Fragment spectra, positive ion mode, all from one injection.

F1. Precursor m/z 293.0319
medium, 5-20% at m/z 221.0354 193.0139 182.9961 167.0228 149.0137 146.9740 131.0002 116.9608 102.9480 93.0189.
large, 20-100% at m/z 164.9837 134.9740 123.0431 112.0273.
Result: Likely metal adduct ion. It comes off at 98 s.

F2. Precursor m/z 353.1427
small, 0-5% at m/z 177.1115 117.0335 [C8H5O+] 85.0645.
medium, 5-20% at m/z 164.0408 159.1008 [C8H15O3+ loss of C6H10O7] 145.0265 141.0172 [C6H5O4+] 135.0431 [C8H7O2+].
large, 20-100% at m/z 163.0383 [C9H7O3+ loss of C5H18O7].
Result: Tentative composition C14H25O10+. This ion alone may not settle the call. It comes off at 158 s.

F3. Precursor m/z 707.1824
small, 0-5% at m/z 341.0656 323.0606 314.0724 251.0702 243.0660.
medium, 5-20% at m/z 313.0692 [C17H13O6+] 269.0801 [C16H13O4+].
large, 20-100% at m/z 296.0633 295.0591 [C17H11O5+].
Result: [M+H]+ of C32H34O18; best candidate, uncertain: O=C(OC1CC(O)(C(=O)O)CC(O)C1O)C1=Cc2cc(O)c(O)cc2C(c2ccc(O)c(O)c2)C1C(=O)OC1CC(O)(C(=O)O)CC(O)C1O. It comes off at 63 s.
Ranked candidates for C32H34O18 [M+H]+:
O=C(OC1CC(O)(C(=O)O)CC(O)C1O)C1=Cc2cc(O)c(O)cc2C(c2ccc(O)c(O)c2)C1C(=O)OC1CC(O)(C(=O)O)CC(O)C1O: 51%
O=C(C=Cc1cc(O)c2c(c1)C(c1ccc(O)c(O)c1)C(C(=O)OC1CC(O)(C(=O)O)CC(O)C1O)O2)OC1CC(O)(C(=O)O)CC(O)C1O: 4%
O=C(C=Cc1ccc(O)c2c1C(C(=O)OC1CC(O)(C(=O)O)CC(O)C1O)C(c1ccc(O)c(O)c1)O2)OC1CC(O)(C(=O)O)CC(O)C1O: 4%
O=C(C=Cc1cc(O)c2c(c1)C(C(=O)OC1CC(O)(C(=O)O)CC(O)C1O)C(c1ccc(O)c(O)c1)O2)OC1CC(O)(C(=O)O)CC(O)C1O: 3%
something else: 38%

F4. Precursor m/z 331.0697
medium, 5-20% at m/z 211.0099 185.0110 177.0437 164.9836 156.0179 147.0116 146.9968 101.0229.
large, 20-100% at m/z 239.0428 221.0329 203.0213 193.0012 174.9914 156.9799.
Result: Likely metal adduct ion. It comes off at 95 s.

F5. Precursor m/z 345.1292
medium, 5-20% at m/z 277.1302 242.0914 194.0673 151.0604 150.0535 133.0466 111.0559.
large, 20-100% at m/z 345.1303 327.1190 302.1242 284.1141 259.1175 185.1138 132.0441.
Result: Mass differences fit H2O to 327.1190, HNCO to 302.1242. Small ions: 111.0559 C5H7N2O+. Formula candidates: C15H17N6O4+, score 0.12. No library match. It comes off at 53 s.

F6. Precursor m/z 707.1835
small, 0-5% at m/z 395.1287 314.0702 297.0639 251.0688.
medium, 5-20% at m/z 313.0698 [C17H13O6+] 296.0636 269.0809 [C16H13O4+].
large, 20-100% at m/z 295.0597 [C17H11O5+].
Result: [M+H]+ of C32H34O18; best candidate, uncertain: O=C(OC1CC(O)(C(=O)O)CC(O)C1O)C1=Cc2cc(O)c(O)cc2C(c2ccc(O)c(O)c2)C1C(=O)OC1CC(O)(C(=O)O)CC(O)C1O. It comes off at 141 s.
Ranked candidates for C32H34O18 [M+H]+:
O=C(OC1CC(O)(C(=O)O)CC(O)C1O)C1=Cc2cc(O)c(O)cc2C(c2ccc(O)c(O)c2)C1C(=O)OC1CC(O)(C(=O)O)CC(O)C1O: 51%
O=C(C=Cc1cc(O)c2c(c1)C(c1ccc(O)c(O)c1)C(C(=O)OC1CC(O)(C(=O)O)CC(O)C1O)O2)OC1CC(O)(C(=O)O)CC(O)C1O: 4%
O=C(C=Cc1ccc(O)c2c1C(C(=O)OC1CC(O)(C(=O)O)CC(O)C1O)C(c1ccc(O)c(O)c1)O2)OC1CC(O)(C(=O)O)CC(O)C1O: 4%
O=C(C=Cc1cc(O)c2c(c1)C(C(=O)OC1CC(O)(C(=O)O)CC(O)C1O)C(c1ccc(O)c(O)c1)O2)OC1CC(O)(C(=O)O)CC(O)C1O: 3%
something else: 38%

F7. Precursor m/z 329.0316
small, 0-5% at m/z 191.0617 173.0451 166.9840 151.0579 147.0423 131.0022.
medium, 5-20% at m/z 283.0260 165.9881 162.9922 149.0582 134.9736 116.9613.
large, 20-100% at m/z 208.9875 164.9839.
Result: Likely inorganic or metal-containing ion. It comes off at 54 s.

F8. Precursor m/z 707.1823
small, 0-5% at m/z 497.1318 314.0750 251.0682 203.0340 163.0386 139.0418.
medium, 5-20% at m/z 313.0710 [C17H13O6+] 269.0793 [C16H13O4+].
large, 20-100% at m/z 296.0630 295.0599 [C17H11O5+].
Result: [M+H]+ of C32H34O18; best candidate, uncertain: O=C(OC1CC(O)(C(=O)O)CC(O)C1O)C1=Cc2cc(O)c(O)cc2C(c2ccc(O)c(O)c2)C1C(=O)OC1CC(O)(C(=O)O)CC(O)C1O. Class: Aryltetralin lignans. It comes off at 114 s.
Ranked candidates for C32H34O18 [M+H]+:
O=C(OC1CC(O)(C(=O)O)CC(O)C1O)C1=Cc2cc(O)c(O)cc2C(c2ccc(O)c(O)c2)C1C(=O)OC1CC(O)(C(=O)O)CC(O)C1O: 51%
O=C(C=Cc1cc(O)c2c(c1)C(c1ccc(O)c(O)c1)C(C(=O)OC1CC(O)(C(=O)O)CC(O)C1O)O2)OC1CC(O)(C(=O)O)CC(O)C1O: 4%
O=C(C=Cc1ccc(O)c2c1C(C(=O)OC1CC(O)(C(=O)O)CC(O)C1O)C(c1ccc(O)c(O)c1)O2)OC1CC(O)(C(=O)O)CC(O)C1O: 4%
O=C(C=Cc1cc(O)c2c(c1)C(C(=O)OC1CC(O)(C(=O)O)CC(O)C1O)C(c1ccc(O)c(O)c1)O2)OC1CC(O)(C(=O)O)CC(O)C1O: 3%
something else: 38%

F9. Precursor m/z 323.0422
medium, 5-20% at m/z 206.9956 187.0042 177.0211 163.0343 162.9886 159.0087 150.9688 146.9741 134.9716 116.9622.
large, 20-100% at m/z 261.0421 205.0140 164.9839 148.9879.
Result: No formula scored well. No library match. It comes off at 76 s.

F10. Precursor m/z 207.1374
medium, 5-20% at m/z 104.0601.
large, 20-100% at m/z 195.0313 177.0212 149.0954 [C10H13O+ loss of C3H6O] 130.0287 123.0795 [C8H11O+ loss of C5H8O] 119.0844 [C9H11+ loss of C4H8O2] 116.0302 107.0257 105.0688 [C8H9+ loss of C5H10O2] 103.0544 [C8H7+ loss of C5H12O2] 95.0852 [C7H11+ loss of C6H8O2] 93.0692 [C7H9+ loss of C6H10O2] 91.0533 [C7H7+ loss of C6H12O2].
Result: C13H19O2+; most likely C13H18O2 as [M+H]+. No structure assigned. It comes off at 163 s.
Ranked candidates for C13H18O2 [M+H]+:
4-Oxo-b-ionone, CC(=O)C=CC1=C(C)C(=O)CCC1(C)C: 6%
3,5,5-trimethyl-4-[(E)-3-oxobut-1-enyl]cyclohex-3-en-1-one, CC(=O)C=CC1=C(C)CC(=O)CC1(C)C: 4%
something else: 90%

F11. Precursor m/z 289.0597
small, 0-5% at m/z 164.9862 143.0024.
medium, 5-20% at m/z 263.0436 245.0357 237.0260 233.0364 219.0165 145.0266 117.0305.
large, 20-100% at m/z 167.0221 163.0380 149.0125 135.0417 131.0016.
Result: Likely calcium adduct ion: CaC10H17O7+. It comes off at 115 s.

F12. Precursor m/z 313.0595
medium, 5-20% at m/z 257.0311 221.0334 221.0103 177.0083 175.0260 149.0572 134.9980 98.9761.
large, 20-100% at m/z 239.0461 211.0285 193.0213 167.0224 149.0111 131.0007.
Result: Formula candidates: C11H13N4O5S+, score 0.44. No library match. It comes off at 55 s.

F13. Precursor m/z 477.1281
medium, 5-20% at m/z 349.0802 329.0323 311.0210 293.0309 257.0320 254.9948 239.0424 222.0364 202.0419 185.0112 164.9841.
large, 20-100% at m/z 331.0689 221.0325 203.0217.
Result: Mass differences fit C6H10O4 to 331.0689. No formula scored well. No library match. It comes off at 96 s.

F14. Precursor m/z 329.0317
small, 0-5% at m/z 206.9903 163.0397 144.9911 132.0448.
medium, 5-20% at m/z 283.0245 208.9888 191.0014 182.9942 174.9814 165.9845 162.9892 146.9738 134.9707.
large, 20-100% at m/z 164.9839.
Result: Likely inorganic or metal-containing ion. It comes off at 60 s.

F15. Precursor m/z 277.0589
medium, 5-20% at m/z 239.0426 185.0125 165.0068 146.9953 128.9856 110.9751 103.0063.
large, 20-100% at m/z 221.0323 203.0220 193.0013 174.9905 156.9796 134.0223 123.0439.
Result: Likely metal adduct ion. It comes off at 93 s.

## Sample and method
Organism or sample type: Malus domestica
MS platform: maXis
Extract: ethanol-water (9:1)
Strain: Fuji
Material: apple cider
Method: maXis Impact HD, C18, positive
Repository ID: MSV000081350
